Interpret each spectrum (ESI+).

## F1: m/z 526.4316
- mass 526.4315, height 0.16, ion C27H60NO8+ (precursor)
- mass 509.4058, height 0.10, ion C27H57O8+ (loss of NH3)
- mass 327.2013, height 1.00, ion C14H31O8+
- mass 177.1123, height 0.17
- mass 171.9821, height 0.08
- mass 133.0858, height 0.46
- mass 89.0596, height 0.58
ID: Ion C27H60NO8+, likely [M+NH4]+ of C27H56O8; structure open. RT 769 s.

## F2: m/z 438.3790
- mass 421.3540, height 0.05
- mass 239.1492, height 1.00, ion C10H23O6+
- mass 177.1123, height 0.09
- mass 151.0963, height 0.05, ion C6H15O4+
- mass 133.0860, height 0.47
- mass 89.0596, height 0.56
ID: Ion C23H52NO6+, likely [M+NH4]+ of C23H48O6; structure open. RT 769 s.
Chance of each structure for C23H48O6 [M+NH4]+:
- 2-[2-[2-[2-(2-tridecoxyethoxy)ethoxy]ethoxy]ethoxy]ethanol, CCCCCCCCCCCCCOCCOCCOCCOCCOCCO, p=0.20
- CCCCCCCCCCCC(C)OCCOCCOCCOCCOCCO (in silico), p=0.11
- not listed, p=0.69

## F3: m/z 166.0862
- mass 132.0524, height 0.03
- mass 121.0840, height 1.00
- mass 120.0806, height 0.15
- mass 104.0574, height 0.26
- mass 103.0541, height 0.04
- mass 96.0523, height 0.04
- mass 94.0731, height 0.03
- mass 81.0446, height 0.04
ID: The ion is C9H12NO2+. Much of the strong signal is not assigned to this ion. RT 771 s.

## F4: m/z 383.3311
- mass 383.3313, height 1.00, ion C27H43O+ (precursor)
- mass 301.2114, height 0.08
- mass 274.2291, height 0.03, ion C19H30O+•
- mass 145.1015, height 0.03, ion C11H13+
- mass 107.0492, height 0.03, ion C7H7O+
- mass 95.0855, height 0.04, ion C7H11+
- mass 81.0698, height 0.13, ion C6H9+
- mass 69.0447, height 0.07
- mass 64.9177, height 0.03
ID: Tentative composition C27H43O+. RT 772 s.
Chance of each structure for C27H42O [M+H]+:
- 3,5-cholestadien-7-one, CC(C)CCCC(C)C1CCC2C3C(=O)C=C4C=CCCC4(C)C3CCC12C, p=0.42
- not listed, p=0.58

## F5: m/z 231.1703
- mass 86.0963, height 1.00, ion C5H12N+
- mass 72.0806, height 0.42, ion C4H10N+
- mass 69.0697, height 0.11, ion C5H9+
- mass 55.0542, height 0.10, ion C4H7+
ID: [M+H]+ of C11H22N2O3; a weak lead is H-Ile-Val-OH, CCC(C)C(N)C(=O)NC(C(=O)O)C(C)C or something close to it. RT 773 s.
Chance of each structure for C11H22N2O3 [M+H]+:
- H-Ile-Val-OH, CCC(C)C(N)C(=O)NC(C(=O)O)C(C)C, p=0.29
- Leucylvaline, CC(C)CC(N)C(=O)NC(C(=O)O)C(C)C, p=0.06
- not listed, p=0.65

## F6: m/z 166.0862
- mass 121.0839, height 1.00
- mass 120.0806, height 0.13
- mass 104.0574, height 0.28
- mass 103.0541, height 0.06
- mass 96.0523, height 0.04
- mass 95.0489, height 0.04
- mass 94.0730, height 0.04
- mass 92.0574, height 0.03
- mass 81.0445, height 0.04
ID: The ion is C9H12NO2+. Much of the strong signal is not assigned to this ion. RT 774 s.

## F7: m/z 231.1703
- mass 231.1702, height 0.05, ion C11H23N2O3+ (precursor)
- mass 86.0963, height 1.00, ion C5H12N+
- mass 72.0806, height 0.35, ion C4H10N+
- mass 69.0697, height 0.09, ion C5H9+
- mass 55.0541, height 0.08, ion C4H7+
ID: [M+H]+ of C11H22N2O3; a weak lead is H-Ile-Val-OH, CCC(C)C(N)C(=O)NC(C(=O)O)C(C)C or something close to it. RT 776 s.
Chance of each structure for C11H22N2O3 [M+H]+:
- H-Ile-Val-OH, CCC(C)C(N)C(=O)NC(C(=O)O)C(C)C, p=0.29
- Leucylvaline, CC(C)CC(N)C(=O)NC(C(=O)O)C(C)C, p=0.06
- not listed, p=0.65

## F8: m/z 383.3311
- mass 383.3321, height 1.00, ion C27H43O+ (precursor)
- mass 374.3868, height 0.04
- mass 291.9047, height 0.03
- mass 255.2810, height 0.03
- mass 157.1014, height 0.03, ion C12H13+
- mass 109.1015, height 0.05, ion C8H13+
- mass 107.0493, height 0.05, ion C7H7O+
- mass 83.0857, height 0.04, ion C6H11+
- mass 81.0699, height 0.18, ion C6H9+
- mass 69.0448, height 0.04
ID: Tentative composition C27H43O+. RT 777 s.
Chance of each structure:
- 3,5-cholestadien-7-one, CC(C)CCCC(C)C1CCC2C3C(=O)C=C4C=CCCC4(C)C3CCC12C as [M+H]+, p=0.20
- 7-Oxocholesterol, CC(C)CCCC(C)C1CCC2C3C(=O)C=C4CC(O)CCC4(C)C3CCC12C as [M+H-H2O]+, p=0.03
- CC(C)CCCC(C)C1CCC2C3C(O)C4OC45CC(O)CCC5(C)C3CCC12C as [M+H-2H2O]+, p=0.03
- not listed, p=0.74

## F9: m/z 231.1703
- mass 231.1709, height 0.03, ion C11H23N2O3+ (precursor)
- mass 86.0963, height 1.00, ion C5H12N+
- mass 72.0806, height 0.43, ion C4H10N+
- mass 69.0697, height 0.11, ion C5H9+
- mass 55.0542, height 0.07, ion C4H7+
ID: [M+H]+ of C11H22N2O3; a weak lead is H-Ile-Val-OH, CCC(C)C(N)C(=O)NC(C(=O)O)C(C)C or something close to it. RT 779 s.
Chance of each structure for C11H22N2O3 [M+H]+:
- H-Ile-Val-OH, CCC(C)C(N)C(=O)NC(C(=O)O)C(C)C, p=0.29
- Leucylvaline, CC(C)CC(N)C(=O)NC(C(=O)O)C(C)C, p=0.06
- not listed, p=0.65

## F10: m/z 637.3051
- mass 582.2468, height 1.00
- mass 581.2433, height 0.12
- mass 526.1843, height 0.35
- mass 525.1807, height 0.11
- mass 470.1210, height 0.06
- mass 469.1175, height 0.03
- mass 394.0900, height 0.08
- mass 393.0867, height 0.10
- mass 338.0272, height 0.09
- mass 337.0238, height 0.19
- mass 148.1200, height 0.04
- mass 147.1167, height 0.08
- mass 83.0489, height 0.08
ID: Tentative composition C33H51O8P2+. A better scan would help confirm this. RT 780 s.

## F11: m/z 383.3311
- mass 383.3311, height 1.00, ion C27H43O+ (precursor)
- mass 327.9309, height 0.04
- mass 213.2471, height 0.03
- mass 194.1069, height 0.03
- mass 157.1009, height 0.04, ion C12H13+
- mass 153.0929, height 0.03
- mass 107.0491, height 0.05, ion C7H7O+
- mass 102.9139, height 0.03
- mass 95.0854, height 0.04, ion C7H11+
- mass 81.0698, height 0.15, ion C6H9+
- mass 79.0541, height 0.03, ion C6H7+
- mass 72.9426, height 0.03
- mass 69.0445, height 0.07
ID: Tentative composition C27H43O+. A better scan would help confirm this. RT 783 s.
Chance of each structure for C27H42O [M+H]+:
- 3,5-cholestadien-7-one, CC(C)CCCC(C)C1CCC2C3C(=O)C=C4C=CCCC4(C)C3CCC12C, p=0.13
- not listed, p=0.87

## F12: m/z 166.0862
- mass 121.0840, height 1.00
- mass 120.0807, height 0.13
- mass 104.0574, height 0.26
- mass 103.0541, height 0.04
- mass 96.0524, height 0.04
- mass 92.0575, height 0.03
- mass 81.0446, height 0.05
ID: The ion is C9H12NO2+. Much of the strong signal is not assigned to this ion. RT 784 s.

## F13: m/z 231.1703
- mass 231.1695, height 0.03, ion C11H23N2O3+ (precursor)
- mass 86.0963, height 1.00, ion C5H12N+
- mass 72.0806, height 0.43, ion C4H10N+
- mass 69.0697, height 0.11, ion C5H9+
- mass 55.0541, height 0.07, ion C4H7+
ID: [M+H]+ of C11H22N2O3; a weak lead is H-Ile-Val-OH, CCC(C)C(N)C(=O)NC(C(=O)O)C(C)C or something close to it. RT 786 s.
Chance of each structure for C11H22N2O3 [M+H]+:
- H-Ile-Val-OH, CCC(C)C(N)C(=O)NC(C(=O)O)C(C)C, p=0.29
- Leucylvaline, CC(C)CC(N)C(=O)NC(C(=O)O)C(C)C, p=0.06
- not listed, p=0.65

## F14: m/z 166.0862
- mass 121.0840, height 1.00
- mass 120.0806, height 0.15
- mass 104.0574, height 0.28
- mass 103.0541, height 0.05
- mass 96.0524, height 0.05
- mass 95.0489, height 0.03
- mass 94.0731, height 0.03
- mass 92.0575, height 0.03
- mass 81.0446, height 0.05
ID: The ion is C9H12NO2+. Much of the strong signal is not assigned to this ion. RT 787 s.

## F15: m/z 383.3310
- mass 383.3313, height 1.00, ion C27H43O+ (precursor)
- mass 272.2099, height 0.03
- mass 170.0649, height 0.03
- mass 157.1009, height 0.03, ion C12H13+
- mass 113.8506, height 0.03
- mass 107.0489, height 0.04, ion C7H7O+
- mass 105.0698, height 0.04, ion C8H9+
- mass 95.0855, height 0.05, ion C7H11+
- mass 85.8933, height 0.03
- mass 83.0025, height 0.03
- mass 81.0698, height 0.15, ion C6H9+
- mass 69.0446, height 0.12
ID: Tentative composition C27H43O+. A better scan would help confirm this. RT 788 s.
Chance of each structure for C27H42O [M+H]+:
- 3,5-cholestadien-7-one, CC(C)CCCC(C)C1CCC2C3C(=O)C=C4C=CCCC4(C)C3CCC12C, p=0.21
- CC(C)CCCC(C)C1CCC2C3C(C=O)=C4C=CCCC4(C)C3CCC12C, p=0.05
- not listed, p=0.74

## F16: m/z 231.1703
- mass 144.0739, height 0.03
- mass 126.0909, height 0.04
- mass 86.0963, height 1.00, ion C5H12N+
- mass 72.0806, height 0.51, ion C4H10N+
- mass 69.0697, height 0.11, ion C5H9+
- mass 55.0542, height 0.10, ion C4H7+
ID: [M+H]+ of C11H22N2O3; a weak lead is H-Ile-Val-OH, CCC(C)C(N)C(=O)NC(C(=O)O)C(C)C or something close to it. RT 789 s.
Chance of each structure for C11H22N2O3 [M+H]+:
- H-Ile-Val-OH, CCC(C)C(N)C(=O)NC(C(=O)O)C(C)C, p=0.29
- Leucylvaline, CC(C)CC(N)C(=O)NC(C(=O)O)C(C)C, p=0.06
- not listed, p=0.65

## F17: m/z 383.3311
- mass 383.3311, height 1.00, ion C27H43O+ (precursor)
- mass 368.9413, height 0.02
- mass 249.1941, height 0.02
- mass 147.9076, height 0.02
- mass 139.9512, height 0.02
- mass 109.8601, height 0.02
- mass 109.1011, height 0.04, ion C8H13+
- mass 107.0490, height 0.03, ion C7H7O+
- mass 95.0856, height 0.03, ion C7H11+
- mass 87.0502, height 0.02
- mass 81.0697, height 0.12, ion C6H9+
- mass 79.0541, height 0.02, ion C6H7+
- mass 69.0446, height 0.07
ID: Ion C27H43O+, likely [M+H]+ of C27H42O; structure open. A better scan would help confirm this. RT 792 s.
Chance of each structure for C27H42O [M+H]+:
- 3,5-cholestadien-7-one, CC(C)CCCC(C)C1CCC2C3C(=O)C=C4C=CCCC4(C)C3CCC12C, p=0.25
- CC(C)CCCC(C)C1CCC2C3=CC=C4CC(=O)CCC4(C)C3CCC21C, p=0.14
- not listed, p=0.61

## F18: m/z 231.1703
- mass 231.1701, height 0.05, ion C11H23N2O3+ (precursor)
- mass 86.0963, height 1.00, ion C5H12N+
- mass 72.0806, height 0.44, ion C4H10N+
- mass 69.0697, height 0.11, ion C5H9+
- mass 55.0542, height 0.07, ion C4H7+
ID: [M+H]+ of C11H22N2O3; a weak lead is H-Ile-Val-OH, CCC(C)C(N)C(=O)NC(C(=O)O)C(C)C or something close to it. RT 793 s.
Chance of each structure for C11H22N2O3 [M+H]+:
- H-Ile-Val-OH, CCC(C)C(N)C(=O)NC(C(=O)O)C(C)C, p=0.29
- Leucylvaline, CC(C)CC(N)C(=O)NC(C(=O)O)C(C)C, p=0.06
- not listed, p=0.65

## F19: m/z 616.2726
- mass 611.4688, height 0.04
- mass 600.2497, height 0.27
- mass 567.8026, height 0.03
- mass 544.1869, height 0.12
- mass 543.1823, height 0.04
- mass 478.2125, height 0.26, ion C32H30O4+•
- mass 477.2107, height 0.06
- mass 470.1131, height 0.06
- mass 422.1495, height 0.17
- mass 421.1469, height 0.07, ion C25H25O4S+
- mass 343.8683, height 0.03
- mass 243.0472, height 0.04, ion C14H11O2S+
- mass 174.7923, height 0.04
- mass 128.1722, height 0.03
- mass 106.0367, height 0.23
- mass 105.0334, height 1.00, ion C7H5O+
- mass 95.0490, height 0.09, ion C6H7O+
ID: Tentative composition C36H42NO6S+. A better scan would help confirm this. RT 794 s.

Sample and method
MS platform: Orbitrap Fusion Lumos
Preparation in this study: Culture extracted with methanol-water (4:1); reverse-phase C18 LC-MS, positive electrospray, Orbitrap Fusion Lumos.
This injection: method: C18 reverse phase, positive ESI, Orbitrap Fusion Lumos; material: culture; run type: medium control; extract: methanol-water (4:1); treatment: cholic acid and deoxycholic acid without GR-7
Dataset: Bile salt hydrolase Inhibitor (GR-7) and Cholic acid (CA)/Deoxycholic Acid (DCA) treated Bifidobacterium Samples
